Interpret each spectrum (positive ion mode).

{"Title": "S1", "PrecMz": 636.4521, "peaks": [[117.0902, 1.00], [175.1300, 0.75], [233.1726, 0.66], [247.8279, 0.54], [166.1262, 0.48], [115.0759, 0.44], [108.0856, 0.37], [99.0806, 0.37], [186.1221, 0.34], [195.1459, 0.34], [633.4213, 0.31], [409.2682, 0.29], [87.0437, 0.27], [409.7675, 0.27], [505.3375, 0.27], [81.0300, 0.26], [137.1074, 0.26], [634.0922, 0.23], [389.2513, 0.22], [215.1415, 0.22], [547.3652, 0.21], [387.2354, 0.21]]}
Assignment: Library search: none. No formula scored well. Low-mass fragments fit 137.1074 C8H13N2+, 115.0759 C6H11O2+, 99.0806 C6H11O+, 87.0437 C4H7O2+. Eluted at 9.0 min.

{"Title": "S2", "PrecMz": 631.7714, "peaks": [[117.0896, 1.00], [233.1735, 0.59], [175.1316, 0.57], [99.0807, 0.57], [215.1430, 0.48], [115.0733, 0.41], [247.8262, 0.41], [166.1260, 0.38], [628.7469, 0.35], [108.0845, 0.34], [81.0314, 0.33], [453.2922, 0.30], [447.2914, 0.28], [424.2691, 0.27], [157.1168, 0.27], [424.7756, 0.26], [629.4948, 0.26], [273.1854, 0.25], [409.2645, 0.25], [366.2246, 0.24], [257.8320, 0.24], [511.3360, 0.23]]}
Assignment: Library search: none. No formula scored well. Low-mass fragments fit 99.0807 C6H11O+. Eluted at 8.9 min.

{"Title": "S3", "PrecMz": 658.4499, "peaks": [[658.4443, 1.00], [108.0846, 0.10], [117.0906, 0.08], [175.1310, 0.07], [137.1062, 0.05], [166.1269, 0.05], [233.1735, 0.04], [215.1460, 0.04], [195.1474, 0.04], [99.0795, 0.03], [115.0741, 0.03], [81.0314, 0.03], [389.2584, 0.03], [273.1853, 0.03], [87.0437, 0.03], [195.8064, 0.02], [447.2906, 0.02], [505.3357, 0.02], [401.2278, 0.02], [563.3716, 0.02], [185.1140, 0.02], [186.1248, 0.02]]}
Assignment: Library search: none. No formula scored well. Low-mass fragments fit 117.0906 C6H13O2+, 87.0437 C4H7O2+. Eluted at 9.0 min.

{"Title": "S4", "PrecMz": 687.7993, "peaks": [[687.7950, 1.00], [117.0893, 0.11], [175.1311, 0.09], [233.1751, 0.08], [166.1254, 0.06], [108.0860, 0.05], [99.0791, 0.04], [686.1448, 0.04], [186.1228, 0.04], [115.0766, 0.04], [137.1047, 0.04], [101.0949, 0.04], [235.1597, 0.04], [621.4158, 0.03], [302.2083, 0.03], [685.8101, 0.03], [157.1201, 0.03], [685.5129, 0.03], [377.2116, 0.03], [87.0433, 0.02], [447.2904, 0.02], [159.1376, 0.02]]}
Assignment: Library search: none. No formula scored well. Low-mass fragments fit 159.1376 C9H19O2+, 87.0433 C4H7O2+. Eluted at 8.9 min.

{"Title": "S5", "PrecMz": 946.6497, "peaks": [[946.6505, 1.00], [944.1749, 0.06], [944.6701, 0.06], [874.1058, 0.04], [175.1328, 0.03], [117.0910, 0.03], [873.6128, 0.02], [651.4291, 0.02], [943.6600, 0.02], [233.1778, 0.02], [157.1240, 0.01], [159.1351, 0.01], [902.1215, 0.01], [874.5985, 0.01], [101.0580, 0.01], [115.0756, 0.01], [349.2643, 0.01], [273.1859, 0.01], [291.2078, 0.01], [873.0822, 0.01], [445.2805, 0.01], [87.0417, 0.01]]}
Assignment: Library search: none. No formula scored well. Low-mass fragments fit 117.0910 C6H13O2+, 115.0756 C6H11O2+. Eluted at 8.9 min.

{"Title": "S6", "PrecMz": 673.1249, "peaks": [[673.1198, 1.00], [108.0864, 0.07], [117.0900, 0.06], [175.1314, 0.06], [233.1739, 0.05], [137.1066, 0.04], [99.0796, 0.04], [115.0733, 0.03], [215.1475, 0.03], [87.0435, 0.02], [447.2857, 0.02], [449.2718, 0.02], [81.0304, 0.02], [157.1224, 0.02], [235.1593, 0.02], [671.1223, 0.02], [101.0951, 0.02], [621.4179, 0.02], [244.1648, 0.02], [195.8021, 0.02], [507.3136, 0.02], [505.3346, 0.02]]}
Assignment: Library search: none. No formula scored well. Low-mass fragments fit 157.1224 C9H17O2+, 137.1066 C8H13N2+, 87.0435 C4H7O2+. Eluted at 9.0 min.

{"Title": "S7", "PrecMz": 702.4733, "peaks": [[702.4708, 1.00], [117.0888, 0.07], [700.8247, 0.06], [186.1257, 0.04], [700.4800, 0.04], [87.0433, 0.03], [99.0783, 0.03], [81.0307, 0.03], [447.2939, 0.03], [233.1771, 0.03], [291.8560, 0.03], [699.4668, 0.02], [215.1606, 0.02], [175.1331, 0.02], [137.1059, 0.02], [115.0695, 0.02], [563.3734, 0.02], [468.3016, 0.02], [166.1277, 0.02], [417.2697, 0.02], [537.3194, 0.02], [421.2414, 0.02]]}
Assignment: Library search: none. No formula scored well. Low-mass fragments fit 87.0433 C4H7O2+. Eluted at 8.9 min.

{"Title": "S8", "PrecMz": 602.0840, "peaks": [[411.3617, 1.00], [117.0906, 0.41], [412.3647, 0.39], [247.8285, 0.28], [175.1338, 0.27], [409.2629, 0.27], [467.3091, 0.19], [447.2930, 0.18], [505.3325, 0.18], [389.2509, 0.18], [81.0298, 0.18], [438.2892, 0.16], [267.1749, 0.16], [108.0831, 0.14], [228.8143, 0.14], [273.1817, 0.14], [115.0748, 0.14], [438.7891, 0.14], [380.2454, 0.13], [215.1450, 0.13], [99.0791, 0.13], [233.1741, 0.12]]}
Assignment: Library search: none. No formula scored well. Low-mass fragments fit 117.0906 C6H13O2+. Eluted at 9.0 min.

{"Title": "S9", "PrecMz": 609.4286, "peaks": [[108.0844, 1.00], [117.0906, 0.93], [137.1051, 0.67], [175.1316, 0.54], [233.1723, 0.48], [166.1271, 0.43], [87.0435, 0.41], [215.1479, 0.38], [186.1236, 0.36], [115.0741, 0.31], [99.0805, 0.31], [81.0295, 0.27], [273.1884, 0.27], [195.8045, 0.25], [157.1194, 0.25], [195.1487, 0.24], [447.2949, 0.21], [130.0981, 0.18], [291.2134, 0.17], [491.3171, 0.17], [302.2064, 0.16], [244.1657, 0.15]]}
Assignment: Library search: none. No formula scored well. Low-mass fragments fit 117.0906 C6H13O2+, 99.0805 C6H11O+, 87.0435 C4H7O2+. Eluted at 8.9 min.

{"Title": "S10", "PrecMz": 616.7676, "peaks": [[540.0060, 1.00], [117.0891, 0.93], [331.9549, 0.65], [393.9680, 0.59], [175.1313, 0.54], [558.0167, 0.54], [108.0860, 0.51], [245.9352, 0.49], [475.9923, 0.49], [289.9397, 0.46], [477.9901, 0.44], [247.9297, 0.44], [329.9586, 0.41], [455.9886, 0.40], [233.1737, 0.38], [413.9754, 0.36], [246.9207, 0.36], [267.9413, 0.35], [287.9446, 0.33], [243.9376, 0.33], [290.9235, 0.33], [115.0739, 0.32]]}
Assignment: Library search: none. No formula scored well. Eluted at 8.9 min.

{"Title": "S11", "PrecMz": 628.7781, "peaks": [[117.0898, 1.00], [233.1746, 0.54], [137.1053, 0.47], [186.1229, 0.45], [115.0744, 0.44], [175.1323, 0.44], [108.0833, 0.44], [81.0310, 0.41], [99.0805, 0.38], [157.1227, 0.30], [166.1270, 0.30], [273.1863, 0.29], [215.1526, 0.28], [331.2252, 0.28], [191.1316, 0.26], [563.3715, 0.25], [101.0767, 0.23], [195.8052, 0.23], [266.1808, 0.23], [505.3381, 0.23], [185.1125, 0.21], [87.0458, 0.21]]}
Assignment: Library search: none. No formula scored well. Low-mass fragments fit 157.1227 C9H17O2+, 99.0805 C6H11O+. Eluted at 9.1 min.

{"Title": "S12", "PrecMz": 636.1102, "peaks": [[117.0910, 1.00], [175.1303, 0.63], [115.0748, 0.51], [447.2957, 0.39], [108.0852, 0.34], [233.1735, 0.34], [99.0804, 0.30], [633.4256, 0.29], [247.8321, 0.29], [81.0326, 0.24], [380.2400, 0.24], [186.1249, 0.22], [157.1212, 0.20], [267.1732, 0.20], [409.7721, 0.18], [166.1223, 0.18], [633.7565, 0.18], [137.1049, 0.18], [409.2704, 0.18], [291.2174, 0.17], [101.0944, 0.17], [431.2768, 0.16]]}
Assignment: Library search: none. No formula scored well. Low-mass fragments fit 166.1223 C10H16NO+, 117.0910 C6H13O2+, 99.0804 C6H11O+. Eluted at 9.1 min.

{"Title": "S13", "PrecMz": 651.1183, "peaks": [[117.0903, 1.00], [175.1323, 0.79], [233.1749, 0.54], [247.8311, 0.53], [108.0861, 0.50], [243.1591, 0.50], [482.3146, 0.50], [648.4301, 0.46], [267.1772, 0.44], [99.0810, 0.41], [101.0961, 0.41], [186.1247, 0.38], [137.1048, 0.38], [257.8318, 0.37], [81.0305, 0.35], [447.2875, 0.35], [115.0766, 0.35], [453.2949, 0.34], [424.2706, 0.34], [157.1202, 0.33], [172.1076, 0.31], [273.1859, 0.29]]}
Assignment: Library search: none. No formula scored well. Low-mass fragments fit 172.1076 C7H14N3O2+, 101.0961 C6H13O+, 99.0810 C6H11O+. Eluted at 9.1 min.

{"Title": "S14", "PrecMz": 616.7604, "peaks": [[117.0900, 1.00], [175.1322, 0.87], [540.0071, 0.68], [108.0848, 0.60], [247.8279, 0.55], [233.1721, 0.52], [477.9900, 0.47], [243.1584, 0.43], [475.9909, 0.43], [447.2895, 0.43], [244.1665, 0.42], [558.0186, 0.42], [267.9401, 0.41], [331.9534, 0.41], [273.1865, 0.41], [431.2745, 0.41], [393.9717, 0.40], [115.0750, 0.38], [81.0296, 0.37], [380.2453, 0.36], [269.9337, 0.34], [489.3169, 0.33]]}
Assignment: Reads as inorganic or metal-containing ion. A better scan would help confirm this. Estimated probability 0.75. Eluted at 8.9 min.

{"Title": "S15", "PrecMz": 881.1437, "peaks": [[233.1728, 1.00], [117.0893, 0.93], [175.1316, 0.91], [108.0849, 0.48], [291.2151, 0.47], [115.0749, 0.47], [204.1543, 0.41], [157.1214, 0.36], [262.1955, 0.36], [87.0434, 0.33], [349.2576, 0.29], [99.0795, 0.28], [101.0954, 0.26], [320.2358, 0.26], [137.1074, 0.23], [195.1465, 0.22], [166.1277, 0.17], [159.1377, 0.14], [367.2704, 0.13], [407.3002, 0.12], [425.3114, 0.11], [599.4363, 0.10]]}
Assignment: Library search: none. No formula scored well. Low-mass fragments fit 159.1377 C9H19O2+, 137.1074 C8H13N2+, 87.0434 C4H7O2+. Eluted at 9.0 min.

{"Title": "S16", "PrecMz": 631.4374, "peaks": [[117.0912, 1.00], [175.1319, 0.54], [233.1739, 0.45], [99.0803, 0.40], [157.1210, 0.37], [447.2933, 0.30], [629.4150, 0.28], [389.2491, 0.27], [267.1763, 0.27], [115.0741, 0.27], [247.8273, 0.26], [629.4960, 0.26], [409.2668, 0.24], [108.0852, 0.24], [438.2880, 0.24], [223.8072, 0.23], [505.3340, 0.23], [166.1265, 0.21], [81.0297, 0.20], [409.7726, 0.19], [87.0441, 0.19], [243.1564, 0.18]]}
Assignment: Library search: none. No formula scored well. Low-mass fragments fit 117.0912 C6H13O2+, 99.0803 C6H11O+, 87.0441 C4H7O2+. Eluted at 8.9 min.

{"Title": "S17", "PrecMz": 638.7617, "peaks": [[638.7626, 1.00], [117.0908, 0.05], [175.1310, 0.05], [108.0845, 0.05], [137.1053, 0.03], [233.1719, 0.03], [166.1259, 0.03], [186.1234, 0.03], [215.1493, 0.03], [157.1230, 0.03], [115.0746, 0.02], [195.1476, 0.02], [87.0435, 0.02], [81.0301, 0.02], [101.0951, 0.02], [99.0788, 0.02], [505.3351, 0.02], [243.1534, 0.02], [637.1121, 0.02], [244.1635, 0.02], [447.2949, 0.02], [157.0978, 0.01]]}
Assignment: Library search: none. No formula scored well. Low-mass fragments fit 117.0908 C6H13O2+, 87.0435 C4H7O2+. Eluted at 8.9 min.

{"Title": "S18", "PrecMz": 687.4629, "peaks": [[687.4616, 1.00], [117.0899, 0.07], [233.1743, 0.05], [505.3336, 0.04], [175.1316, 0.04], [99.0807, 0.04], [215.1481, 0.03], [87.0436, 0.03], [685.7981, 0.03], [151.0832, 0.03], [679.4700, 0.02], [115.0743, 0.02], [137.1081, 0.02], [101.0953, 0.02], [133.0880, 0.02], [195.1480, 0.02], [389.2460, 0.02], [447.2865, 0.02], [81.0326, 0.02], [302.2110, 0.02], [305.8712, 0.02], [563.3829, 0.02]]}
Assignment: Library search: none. No formula scored well. Low-mass fragments fit 99.0807 C6H11O+, 87.0436 C4H7O2+. Eluted at 9.0 min.

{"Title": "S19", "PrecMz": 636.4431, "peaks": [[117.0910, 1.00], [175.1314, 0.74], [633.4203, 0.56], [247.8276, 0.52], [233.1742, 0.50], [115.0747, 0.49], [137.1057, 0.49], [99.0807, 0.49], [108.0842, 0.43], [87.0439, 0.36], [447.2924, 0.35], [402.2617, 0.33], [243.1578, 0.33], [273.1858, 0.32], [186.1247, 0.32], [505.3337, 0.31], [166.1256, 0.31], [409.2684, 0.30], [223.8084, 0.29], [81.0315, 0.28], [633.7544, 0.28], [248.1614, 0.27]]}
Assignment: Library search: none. Formula candidates: C31H62N3O10+, score 0.13. Low-mass fragments fit 117.0910 C6H13O2+, 99.0807 C6H11O+, 87.0439 C4H7O2+. Eluted at 9.1 min.

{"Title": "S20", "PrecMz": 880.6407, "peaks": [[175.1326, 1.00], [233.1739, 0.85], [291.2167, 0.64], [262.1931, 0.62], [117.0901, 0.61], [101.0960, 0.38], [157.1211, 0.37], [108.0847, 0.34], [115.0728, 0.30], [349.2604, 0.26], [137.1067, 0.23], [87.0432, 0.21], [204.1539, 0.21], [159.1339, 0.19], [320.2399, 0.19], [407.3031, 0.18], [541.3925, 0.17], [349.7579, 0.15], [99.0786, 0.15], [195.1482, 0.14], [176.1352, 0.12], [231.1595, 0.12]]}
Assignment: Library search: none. No formula scored well. Low-mass fragments fit 137.1067 C8H13N2+, 101.0960 C6H13O+, 87.0432 C4H7O2+. Eluted at 9.0 min.

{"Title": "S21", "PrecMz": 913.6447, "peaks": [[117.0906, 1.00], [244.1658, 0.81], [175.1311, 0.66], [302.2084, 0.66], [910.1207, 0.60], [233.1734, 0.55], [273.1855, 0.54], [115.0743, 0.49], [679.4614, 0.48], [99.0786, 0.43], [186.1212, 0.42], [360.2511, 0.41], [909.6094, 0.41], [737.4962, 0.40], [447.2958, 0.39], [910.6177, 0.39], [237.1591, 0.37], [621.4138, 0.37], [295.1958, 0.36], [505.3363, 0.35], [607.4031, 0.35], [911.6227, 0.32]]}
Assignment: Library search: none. No formula scored well. Low-mass fragments fit 117.0906 C6H13O2+. Eluted at 8.9 min.

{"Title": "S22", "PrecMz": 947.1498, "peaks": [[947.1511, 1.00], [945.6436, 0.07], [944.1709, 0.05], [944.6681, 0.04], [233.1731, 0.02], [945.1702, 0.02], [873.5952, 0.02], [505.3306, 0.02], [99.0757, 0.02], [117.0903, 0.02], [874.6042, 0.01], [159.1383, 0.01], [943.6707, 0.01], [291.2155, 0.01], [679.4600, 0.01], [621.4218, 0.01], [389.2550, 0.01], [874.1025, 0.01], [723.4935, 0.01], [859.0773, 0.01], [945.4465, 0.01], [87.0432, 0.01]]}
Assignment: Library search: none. No formula scored well. Low-mass fragments fit 159.1383 C9H19O2+, 87.0432 C4H7O2+. Eluted at 8.9 min.
